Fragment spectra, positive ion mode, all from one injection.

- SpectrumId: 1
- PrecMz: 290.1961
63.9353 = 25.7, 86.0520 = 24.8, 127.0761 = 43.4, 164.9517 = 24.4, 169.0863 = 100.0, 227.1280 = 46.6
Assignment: Ion formula probably C14H28NO5+. This scan alone may not settle the call. Some main peaks are unassigned, so the spectrum may be mixed. The spectrum may be mixed. Retention 371 s. Collision energy 30.

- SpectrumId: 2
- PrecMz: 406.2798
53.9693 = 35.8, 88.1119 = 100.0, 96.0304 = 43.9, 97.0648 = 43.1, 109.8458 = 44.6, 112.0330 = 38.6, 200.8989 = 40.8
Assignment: Ion formula probably C20H40NO7+. This scan alone may not settle the call. The spectrum may be mixed. Retention 371 s. Collision energy 30.

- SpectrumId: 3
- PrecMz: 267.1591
67.9527 = 57.1, 104.8694 = 58.0, 123.0804 = 71.3 = C8H11O+ (loss of C7H12O3), 169.0865 = 100.0 = C9H13O3+ (loss of C6H10O)
Assignment: The ion is C15H23O4+. This scan alone may not settle the call. Estimated probability 0.97. The spectrum may be mixed. Retention 371 s. Collision energy 30.

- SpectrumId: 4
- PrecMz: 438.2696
89.0593 = 66.7 = C4H9O2+, 99.0442 = 73.7 = C5H7O2+, 123.1163 = 73.2 = C9H15+, 133.0861 = 100.0 = C6H13O3+, 414.2306 = 59.9
Assignment: Ion formula probably C20H40NO9+. This spectrum alone may not be enough to confirm it. Estimated probability 0.76. The spectrum may be mixed. Retention 371 s. Collision energy 30.

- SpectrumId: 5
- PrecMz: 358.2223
87.9331 = 25.9, 88.1120 = 100.0 = C5H14N+, 102.1276 = 31.9 = C6H16N+, 198.0469 = 26.9
Assignment: Ion formula probably C18H32NO6+. This scan alone may not settle the call. Estimated probability 0.75. The spectrum may be mixed. Retention 372 s. Collision energy 30.

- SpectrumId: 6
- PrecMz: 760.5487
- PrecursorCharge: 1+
102.9365 = 3.1, 125.0967 = 4.1 = C8H13O+, 184.0731 = 100.0 = C5H15NO4P+, 291.7771 = 2.9, 619.4959 = 7.1, 760.5488 = 4.3 = precursor
Assignment: Ion formula probably C41H79NO9P+. Estimated probability 0.71. Retention 372 s. Collision energy 30.

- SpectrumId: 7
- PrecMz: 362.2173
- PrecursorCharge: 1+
88.1115 = 56.7, 99.0439 = 100.0 = C5H7O2+, 113.0597 = 42.6 = C6H9O2+, 123.0799 = 43.5 = C8H11O+, 304.3109 = 40.7, 360.1844 = 51.4
Assignment: Ion formula probably C17H32NO7+. This scan alone may not settle the call. Estimated probability 0.84. Retention 372 s. Collision energy 30.

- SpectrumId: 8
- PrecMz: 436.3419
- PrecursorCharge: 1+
59.0603 = 19.3, 111.8937 = 9.0, 149.0231 = 100.0 = C8H5O3+, 167.0347 = 15.9, 236.9901 = 9.1
Assignment: Ion formula probably C26H46NO4+. Estimated probability 0.68. Retention 372 s. Collision energy 30.
Ranked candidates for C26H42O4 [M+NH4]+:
Dinonyl phthalate, CCCCCCCCCOC(=O)c1ccccc1C(=O)OCCCCCCCCC: 0.09
2-octadecoxycarbonylbenzoic acid, CCCCCCCCCCCCCCCCCCOC(=O)c1ccccc1C(=O)O: 0.05
something else: 0.86

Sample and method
Species: Caenorhabditis elegans
Instrument: Thermo Orbitrap ID-X Tribrid
Genotype: osm-8(dr170) mutant
Method: positive mode lipidomics, C18
Material: whole worms (day 1 adults)
Time: day 1 adult
Medium: NGM plates with OP50, 51 mM NaCl
Sample: sample source: C.Elegans tissue
Dataset: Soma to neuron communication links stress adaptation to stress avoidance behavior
